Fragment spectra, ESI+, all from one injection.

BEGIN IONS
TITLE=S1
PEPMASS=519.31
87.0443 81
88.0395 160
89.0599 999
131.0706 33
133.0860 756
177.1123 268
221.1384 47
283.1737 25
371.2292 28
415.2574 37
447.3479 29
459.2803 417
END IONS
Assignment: Low-mass fragments fit 133.0860 C6H13O3+, 89.0599 C4H9O2+, 88.0395 C3H6NO2+, 87.0443 C4H7O2+. Often a marker: 133.0860 (polyethylene glycol unit), 89.0599 (polyethylene glycol unit); isomers are possible. Formula: undetermined. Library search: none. tR 4.3 min.

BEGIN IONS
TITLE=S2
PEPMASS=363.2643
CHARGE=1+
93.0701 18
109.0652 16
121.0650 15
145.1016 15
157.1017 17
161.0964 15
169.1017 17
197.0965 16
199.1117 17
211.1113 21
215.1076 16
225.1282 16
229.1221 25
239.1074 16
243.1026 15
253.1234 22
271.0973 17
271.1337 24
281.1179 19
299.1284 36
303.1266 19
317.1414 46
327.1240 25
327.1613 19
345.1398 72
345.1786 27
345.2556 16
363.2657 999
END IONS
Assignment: Likely calcium adduct ion: CaC15H39N4O3+. tR 4.2 min.

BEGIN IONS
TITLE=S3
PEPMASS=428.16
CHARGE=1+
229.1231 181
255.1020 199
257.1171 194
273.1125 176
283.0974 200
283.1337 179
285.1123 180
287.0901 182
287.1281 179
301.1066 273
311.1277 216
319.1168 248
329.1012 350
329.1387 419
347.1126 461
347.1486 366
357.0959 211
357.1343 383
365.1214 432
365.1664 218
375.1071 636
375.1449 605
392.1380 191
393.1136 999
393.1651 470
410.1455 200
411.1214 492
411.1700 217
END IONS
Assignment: Reads as metal adduct ion. tR 3.8 min.

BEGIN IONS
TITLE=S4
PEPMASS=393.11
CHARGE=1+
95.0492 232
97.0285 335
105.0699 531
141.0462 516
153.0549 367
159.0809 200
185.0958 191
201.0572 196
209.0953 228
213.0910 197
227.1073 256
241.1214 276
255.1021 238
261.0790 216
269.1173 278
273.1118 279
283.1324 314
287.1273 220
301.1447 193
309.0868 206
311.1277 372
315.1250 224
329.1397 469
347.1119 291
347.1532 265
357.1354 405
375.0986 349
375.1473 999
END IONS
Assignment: Low-mass fragments fit 153.0549 C8H9O3+, 105.0699 C8H9+, 97.0285 C5H5O2+, 95.0492 C6H7O+. Formula: undetermined. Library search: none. tR 4.1 min.

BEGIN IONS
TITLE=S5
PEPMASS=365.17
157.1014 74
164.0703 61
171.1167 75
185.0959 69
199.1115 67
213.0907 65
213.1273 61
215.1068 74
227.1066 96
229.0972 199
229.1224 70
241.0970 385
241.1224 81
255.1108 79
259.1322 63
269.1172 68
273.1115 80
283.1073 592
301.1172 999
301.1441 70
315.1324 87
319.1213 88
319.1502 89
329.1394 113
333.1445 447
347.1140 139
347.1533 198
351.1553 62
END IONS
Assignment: Low-mass fragments fit 171.1167 C13H15+, 157.1014 C12H13+. Formula: undetermined. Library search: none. tR 4.3 min.

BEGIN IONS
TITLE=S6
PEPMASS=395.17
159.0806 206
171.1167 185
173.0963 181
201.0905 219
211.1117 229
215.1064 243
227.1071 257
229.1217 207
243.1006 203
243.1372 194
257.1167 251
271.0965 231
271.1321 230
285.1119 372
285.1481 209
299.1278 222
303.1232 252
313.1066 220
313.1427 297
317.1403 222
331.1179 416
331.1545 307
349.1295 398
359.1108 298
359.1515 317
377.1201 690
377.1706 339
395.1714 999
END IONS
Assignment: Low-mass fragments fit 171.1167 C13H15+. Formula: undetermined. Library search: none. tR 4.3 min.

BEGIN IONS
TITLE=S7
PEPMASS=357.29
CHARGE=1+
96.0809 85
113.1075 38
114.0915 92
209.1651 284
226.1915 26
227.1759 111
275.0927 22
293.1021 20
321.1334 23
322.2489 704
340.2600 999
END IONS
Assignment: Low-mass fragments fit 114.0915 C6H12NO+, 96.0809 C6H10N+. Formula: undetermined. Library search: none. tR 3.8 min.

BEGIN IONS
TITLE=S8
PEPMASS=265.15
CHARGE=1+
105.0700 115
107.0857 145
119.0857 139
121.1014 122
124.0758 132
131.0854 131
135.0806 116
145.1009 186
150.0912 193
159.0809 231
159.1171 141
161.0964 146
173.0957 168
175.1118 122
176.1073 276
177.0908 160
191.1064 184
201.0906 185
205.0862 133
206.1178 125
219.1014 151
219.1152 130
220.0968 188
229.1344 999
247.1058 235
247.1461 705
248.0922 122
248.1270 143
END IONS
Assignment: Formula: undetermined. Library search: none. tR 3.8 min.

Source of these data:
Source given for the study: environmental samples
MS platform: Q Exactive
Material: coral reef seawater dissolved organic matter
Setting: coral reef
Extract: PPL solid phase extraction
Title: Coral Reef DOM - HRAMP
